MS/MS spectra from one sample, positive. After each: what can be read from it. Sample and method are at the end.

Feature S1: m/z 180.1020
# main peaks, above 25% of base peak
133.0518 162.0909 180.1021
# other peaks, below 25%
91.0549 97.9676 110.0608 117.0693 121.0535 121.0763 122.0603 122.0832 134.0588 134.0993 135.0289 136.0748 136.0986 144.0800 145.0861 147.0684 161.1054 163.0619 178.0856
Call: Composition C10H14NO2+; not identified further. Eluted at 31 s.

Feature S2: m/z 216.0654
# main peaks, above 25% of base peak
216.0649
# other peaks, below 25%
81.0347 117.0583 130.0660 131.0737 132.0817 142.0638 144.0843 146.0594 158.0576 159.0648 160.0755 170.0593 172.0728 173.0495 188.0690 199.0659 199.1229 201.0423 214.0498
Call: Precursor loses CH2O2 to 170.0593, C2H2O3 to 142.0638, C3H2O3 to 130.0660. Small ions: 132.0817 C9H10N+, 130.0660 C9H8N+. Possible markers: 130.0660 (indole methylene). No formula scored well. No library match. Eluted at 199 s.

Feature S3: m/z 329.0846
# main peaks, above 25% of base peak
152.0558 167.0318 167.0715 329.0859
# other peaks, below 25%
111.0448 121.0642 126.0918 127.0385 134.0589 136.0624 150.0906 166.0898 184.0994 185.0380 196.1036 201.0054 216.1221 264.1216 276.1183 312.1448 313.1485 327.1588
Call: Tentative composition C12H18NaO9+. (p = 0.53). Eluted at 24 s.
Annotated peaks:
- 111.0448: C6H7O2+
- 121.0642: C8H9O+
- 127.0385: C6H7O3+
- 167.0318: C6H8NaO4+
- 167.0715: C9H11O3+
- 329.0859: C12H18NaO9+ (precursor)

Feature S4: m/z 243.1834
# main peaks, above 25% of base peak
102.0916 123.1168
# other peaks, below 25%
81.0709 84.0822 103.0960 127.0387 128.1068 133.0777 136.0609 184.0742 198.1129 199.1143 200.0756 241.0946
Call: Small ions: 123.1168 C9H15+, 102.0916 C5H12NO+, 81.0709 C6H9+. No formula scored well. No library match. Eluted at 177 s.

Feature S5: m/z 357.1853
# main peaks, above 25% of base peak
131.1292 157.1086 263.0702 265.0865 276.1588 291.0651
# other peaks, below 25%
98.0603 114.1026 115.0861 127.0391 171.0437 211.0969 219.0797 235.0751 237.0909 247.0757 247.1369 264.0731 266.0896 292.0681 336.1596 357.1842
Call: Small ions: 157.1086 C6H13N4O+, 131.1292 C5H15N4+, 115.0861 C5H11N2O+, 114.1026 C5H12N3+, 98.0603 C5H8NO+. No formula scored well. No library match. Eluted at 184 s.

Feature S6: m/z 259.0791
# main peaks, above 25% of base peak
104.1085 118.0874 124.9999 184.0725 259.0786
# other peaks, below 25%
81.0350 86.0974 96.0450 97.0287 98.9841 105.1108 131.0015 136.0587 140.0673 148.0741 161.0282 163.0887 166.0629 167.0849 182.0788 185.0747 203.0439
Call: Small ions: 97.0287 C5H5O2+, 96.0450 C5H6NO+. No formula scored well. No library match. Eluted at 19 s.

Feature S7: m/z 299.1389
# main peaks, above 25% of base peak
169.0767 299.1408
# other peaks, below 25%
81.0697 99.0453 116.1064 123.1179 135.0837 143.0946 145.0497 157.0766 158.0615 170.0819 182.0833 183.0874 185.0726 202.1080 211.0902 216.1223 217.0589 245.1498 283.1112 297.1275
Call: Ranked ion formulas (unconfirmed): C17H19N2O3+ (50% of fragment height). The first would be C17H18N2O3 as [M+H]+. If C17H19N2O3+: fragment formulas: 169.0767 C11H9N2+, 157.0766 C10H9N2+, 123.1179 C9H15+, 81.0697 C6H9+. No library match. Eluted at 196 s.

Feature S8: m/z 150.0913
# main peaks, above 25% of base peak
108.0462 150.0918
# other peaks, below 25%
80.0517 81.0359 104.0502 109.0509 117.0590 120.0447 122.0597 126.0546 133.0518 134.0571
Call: Tentative composition C9H12NO+. This scan alone may not settle the call. Eluted at 31 s.

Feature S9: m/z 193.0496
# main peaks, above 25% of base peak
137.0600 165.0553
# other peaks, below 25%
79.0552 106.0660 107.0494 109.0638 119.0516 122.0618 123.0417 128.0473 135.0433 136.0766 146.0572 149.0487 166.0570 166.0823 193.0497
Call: Tentative composition C10H9O4+. The call may need more than this one scan. (p = 0.84). Eluted at 194 s.
Annotated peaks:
- 79.0552: C6H7+
- 107.0494: C7H7O+
- 135.0433: C8H7O2+
- 137.0600: C8H9O2+
- 165.0553: C9H9O3+
- 193.0497: C10H9O4+ (precursor)

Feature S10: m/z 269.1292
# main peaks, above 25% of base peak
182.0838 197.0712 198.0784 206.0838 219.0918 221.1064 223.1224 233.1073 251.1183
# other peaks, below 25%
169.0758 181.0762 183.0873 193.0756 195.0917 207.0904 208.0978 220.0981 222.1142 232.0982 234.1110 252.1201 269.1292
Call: Tentatively 5-(9H-pyrido[3,4-b]indol-1-yl)pent-2-ene-1,5-diol, OCC=CCC(O)c1nccc2c1[nH]c1ccccc12 or a related isomer (C16H16N2O2, [M+H]+). (p = 0.50). Eluted at 217 s.
Structure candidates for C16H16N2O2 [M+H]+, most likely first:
- 5-(9H-pyrido[3,4-b]indol-1-yl)pent-2-ene-1,5-diol, OCC=CCC(O)c1nccc2c1[nH]c1ccccc12 40%
- [(2R,5S)-5-(9H-pyrido[3,4-b]indol-1-yl)oxolan-2-yl]methanol, OCC1CCC(c2nccc3c2[nH]c2ccccc23)O1 8%
- C=C(CO)CC(O)c1nccc2c1[nH]c1ccccc12 (in silico) 4%
- something else 48%
Annotated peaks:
- 169.0758: C11H9N2+
- 181.0762: C12H9N2+
- 182.0838: C12H10N2+•
- 193.0756: C13H9N2+
- 195.0917: C13H11N2+
- 197.0712: C12H9N2O+
- 198.0784: C12H10N2O+•
- 206.0838: C14H10N2+•
- 219.0918: C15H11N2+
- 221.1064: C15H13N2+
- 223.1224: C15H15N2+
- 233.1073: C16H13N2+
- 251.1183: C16H15N2O+
- 269.1292: C16H17N2O2+ (precursor)

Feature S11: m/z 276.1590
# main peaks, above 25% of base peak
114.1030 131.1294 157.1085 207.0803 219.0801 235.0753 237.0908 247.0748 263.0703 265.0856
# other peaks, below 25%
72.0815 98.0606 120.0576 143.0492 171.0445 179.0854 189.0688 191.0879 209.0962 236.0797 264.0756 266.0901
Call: Small ions: 157.1085 C6H13N4O+, 131.1294 C5H15N4+, 98.0606 C5H8NO+, 72.0815 C4H10N+. No formula scored well. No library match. Eluted at 213 s.

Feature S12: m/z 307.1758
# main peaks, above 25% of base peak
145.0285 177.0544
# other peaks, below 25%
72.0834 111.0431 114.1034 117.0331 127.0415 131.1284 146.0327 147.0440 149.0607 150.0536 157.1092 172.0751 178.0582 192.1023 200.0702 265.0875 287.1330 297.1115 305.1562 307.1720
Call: Tentatively Feruloyl agmatine, COc1cc(C=CC(=O)NCCCCNC(=N)N)ccc1O or a related isomer (C15H22N4O3, [M+H]+). Class: Cinnamic acids and derivatives. (p = 0.69). Eluted at 181 s.
Structure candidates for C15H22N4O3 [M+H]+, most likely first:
- Feruloyl agmatine, COc1cc(C=CC(=O)NCCCCNC(=N)N)ccc1O 47%
- COc1cc(C=CC(=O)NC(N)=NCCCCN)ccc1O 3%
- something else 50%
Annotated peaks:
- 114.1034: C5H12N3+
- 117.0331: C8H5O+
- 131.1284: C5H15N4+
- 145.0285: C9H5O2+
- 147.0440: C9H7O2+
- 149.0607: C9H9O2+
- 157.1092: C6H13N4O+
- 172.0751: C11H10NO+
- 177.0544: C10H9O3+
- 200.0702: C12H10NO2+

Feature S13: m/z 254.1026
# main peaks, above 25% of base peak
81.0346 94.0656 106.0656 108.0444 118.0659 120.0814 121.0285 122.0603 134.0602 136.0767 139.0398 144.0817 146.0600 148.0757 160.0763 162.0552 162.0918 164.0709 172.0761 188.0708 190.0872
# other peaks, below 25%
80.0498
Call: Tentatively O=Cc1ccc2n1CC1(CC(O)C(CO)O1)OC2 or a related isomer (C12H15NO5, [M+H]+). (p = 0.50). Eluted at 183 s.
Structure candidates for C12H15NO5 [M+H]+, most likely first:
- O=Cc1ccc2n1CC1(CC(O)C(CO)O1)OC2 15%
- O=Cc1ccc2n1CC1(CC(O)C(O)CO1)OC2 11%
- O=Cc1ccc2n1CC1(CC2)OC(O)C(CO)O1 6%
- something else 68%
Annotated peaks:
- 80.0498: C5H6N+
- 81.0346: C5H5O+
- 94.0656: C6H8N+
- 106.0656: C7H8N+
- 108.0444: C6H6NO+
- 118.0659: C8H8N+
- 120.0814: C8H10N+
- 121.0285: C7H5O2+
- 122.0603: C7H8NO+
- 134.0602: C8H8NO+
- 136.0767: C8H10NO+
- 139.0398: C7H7O3+
- 144.0817: C10H10N+
- 146.0600: C9H8NO+
- 148.0757: C9H10NO+
- 160.0763: C10H10NO+
- 162.0552: C9H8NO2+
- 162.0918: C10H12NO+
- 164.0709: C9H10NO2+
- 172.0761: C11H10NO+
- 188.0708: C11H10NO2+
- 190.0872: C11H12NO2+

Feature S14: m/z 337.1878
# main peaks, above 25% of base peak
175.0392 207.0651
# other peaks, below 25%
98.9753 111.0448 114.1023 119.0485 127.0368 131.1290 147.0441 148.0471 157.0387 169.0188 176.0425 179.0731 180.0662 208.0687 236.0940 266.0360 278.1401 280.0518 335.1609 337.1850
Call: [M+H]+ of C16H24N4O4; best candidate, uncertain: Sinapoylagmatine, COc1cc(C=CC(=O)NCCCCN=C(N)N)cc(OC)c1O. (p = 0.66). Eluted at 195 s.
Structure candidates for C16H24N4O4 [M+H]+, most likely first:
- Sinapoylagmatine, COc1cc(C=CC(=O)NCCCCN=C(N)N)cc(OC)c1O 66%
- something else 34%
Annotated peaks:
- 114.1023: C5H12N3+
- 119.0485: C8H7O+
- 131.1290: C5H15N4+
- 147.0441: C9H7O2+
- 175.0392: C10H7O3+
- 207.0651: C11H11O4+
- 337.1850: C16H25N4O4+ (precursor)

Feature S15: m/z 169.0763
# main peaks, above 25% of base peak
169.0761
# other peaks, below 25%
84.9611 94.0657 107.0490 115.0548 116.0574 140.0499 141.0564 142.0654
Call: [M+H]+ of C11H8N2; best candidate, uncertain: Norharman, c1ccc2c(c1)[nH]c1cnccc12. (p = 0.57). Eluted at 193 s.
Structure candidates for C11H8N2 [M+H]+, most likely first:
- Norharman, c1ccc2c(c1)[nH]c1cnccc12 57%
- 5-Carboline, c1ccc2c(c1)[nH]c1ccncc12 5%
- something else 38%
Annotated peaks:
- 115.0548: C9H7+
- 140.0499: C10H6N+
- 142.0654: C10H8N+
- 169.0761: C11H9N2+ (precursor)

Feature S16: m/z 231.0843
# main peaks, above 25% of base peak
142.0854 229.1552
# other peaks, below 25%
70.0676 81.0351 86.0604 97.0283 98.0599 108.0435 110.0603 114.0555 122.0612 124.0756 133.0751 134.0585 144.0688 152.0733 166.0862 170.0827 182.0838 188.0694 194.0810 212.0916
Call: Small ions: 114.0555 C5H8NO2+, 110.0603 C6H8NO+, 86.0604 C4H8NO+. No formula scored well. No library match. Eluted at 25 s.

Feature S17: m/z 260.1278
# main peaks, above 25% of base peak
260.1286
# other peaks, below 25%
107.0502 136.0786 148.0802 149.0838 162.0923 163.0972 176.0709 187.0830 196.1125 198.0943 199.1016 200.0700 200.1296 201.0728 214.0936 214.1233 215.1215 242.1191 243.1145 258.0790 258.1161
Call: Composition C15H18NO3+; not identified further. Eluted at 178 s.

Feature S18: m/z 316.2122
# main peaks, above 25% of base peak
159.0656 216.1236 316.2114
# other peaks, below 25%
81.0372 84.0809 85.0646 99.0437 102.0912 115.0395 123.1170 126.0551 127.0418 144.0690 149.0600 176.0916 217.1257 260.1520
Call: [M+H]+ of C16H29NO5; best candidate, uncertain: COC(=O)CCC(=O)OCCN1C(C)(C)CC(O)CC1(C)C. (p = 0.65). Eluted at 174 s.
Structure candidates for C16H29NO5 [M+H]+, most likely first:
- COC(=O)CCC(=O)OCCN1C(C)(C)CC(O)CC1(C)C 65%
- C=C(CC(=O)OC)OOCCN1C(C)(C)CC(O)CC1(C)C 6%
- COC(=O)CCC(=O)OCCN1C(C)(C)CCC(O)C1(C)C 3%
- something else 26%
Annotated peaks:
- 84.0809: C5H10N+
- 85.0646: C5H9O+
- 99.0437: C5H7O2+
- 102.0912: C5H12NO+
- 115.0395: C5H7O3+
- 123.1170: C9H15+
- 126.0551: C6H8NO2+
- 149.0600: C9H9O2+
- 159.0656: C7H11O4+
- 176.0916: C7H14NO4+
- 216.1236: C10H18NO4+
- 316.2114: C16H30NO5+ (precursor)

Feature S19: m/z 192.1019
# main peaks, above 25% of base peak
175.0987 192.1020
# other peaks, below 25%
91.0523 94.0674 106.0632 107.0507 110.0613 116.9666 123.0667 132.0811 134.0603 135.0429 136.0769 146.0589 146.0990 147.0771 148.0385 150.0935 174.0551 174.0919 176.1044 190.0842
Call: Composition C11H14NO2+; not identified further. This scan alone may not settle the call. Eluted at 84 s.

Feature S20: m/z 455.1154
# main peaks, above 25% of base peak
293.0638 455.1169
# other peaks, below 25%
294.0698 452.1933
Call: Likely formula C18H24O12 ([M+Na]+, ion C18H24NaO12+). This scan alone may not settle the call. (p = 0.87). Eluted at 102 s.
Structure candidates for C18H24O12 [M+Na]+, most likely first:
- Griselinoside, COC(=O)C1=COC(OC2OC(CO)C(O)C(O)C2O)C2C(C(=O)OC)CC(=O)C12 23%
- Asperulosidic acid, CC(=O)OCC1=CC(O)C2C(C(=O)O)=COC(OC3OC(CO)C(O)C(O)C3O)C12 8%
- something else 69%
Annotated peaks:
- 293.0638: C12H14NaO7+
- 455.1169: C18H24NaO12+ (precursor)

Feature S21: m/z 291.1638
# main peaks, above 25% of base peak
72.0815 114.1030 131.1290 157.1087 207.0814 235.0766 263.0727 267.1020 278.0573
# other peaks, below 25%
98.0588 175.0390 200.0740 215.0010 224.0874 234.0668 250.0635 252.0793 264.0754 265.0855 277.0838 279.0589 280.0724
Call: Small ions: 131.1290 C5H15N4+, 72.0815 C4H10N+. No formula scored well. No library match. Eluted at 214 s.

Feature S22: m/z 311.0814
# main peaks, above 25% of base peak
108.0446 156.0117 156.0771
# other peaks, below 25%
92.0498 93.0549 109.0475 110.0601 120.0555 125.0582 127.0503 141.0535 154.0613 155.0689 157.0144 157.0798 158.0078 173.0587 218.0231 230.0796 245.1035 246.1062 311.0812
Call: Likely Sulfadimethoxine, COc1cc(NS(=O)(=O)c2ccc(N)cc2)nc(OC)n1 (C12H14N4O4S, [M+H]+). (p = 0.79). Eluted at 258 s.
Structure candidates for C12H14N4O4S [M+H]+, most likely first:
- Sulfadimethoxine, COc1cc(NS(=O)(=O)c2ccc(N)cc2)nc(OC)n1 79%
- sulphamoprine, COc1cc(OC)nc(NS(=O)(=O)c2ccc(N)cc2)n1 9%
- Sulfadoxine, COc1ncnc(NS(=O)(=O)c2ccc(N)cc2)c1OC 5%
- something else 7%
Annotated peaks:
- 92.0498: C6H6N+ (*c1ccc(N)cc1)
- 108.0446: C6H6NO+
- 154.0613: C6H8N3O2+ (*Nc1cc(OC)nc(OC)n1)
- 156.0117: C6H6NO2S+ (*S(=O)(=O)c1ccc(N)cc1)
- 156.0771: C6H10N3O2+ (*Nc1cc(OC)nc(OC)n1)
- 218.0231: C6H8N3O4S+ (*S(=O)(=O)Nc1cc(OC)nc(OC)n1)
- 245.1035: C12H13N4O2+
- 311.0812: C12H15N4O4S+ (precursor)

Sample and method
Source given for the study: food metagenome
Instrument: maXis
Preparation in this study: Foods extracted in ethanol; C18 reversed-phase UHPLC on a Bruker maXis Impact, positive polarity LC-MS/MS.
Extract: ethanol
Method: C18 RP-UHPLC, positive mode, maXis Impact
Material: food
Dose: 25x dilution
Project: FOOD Project - Plate 1
Keywords: Global FoodOmics, plate_1, simple and complex
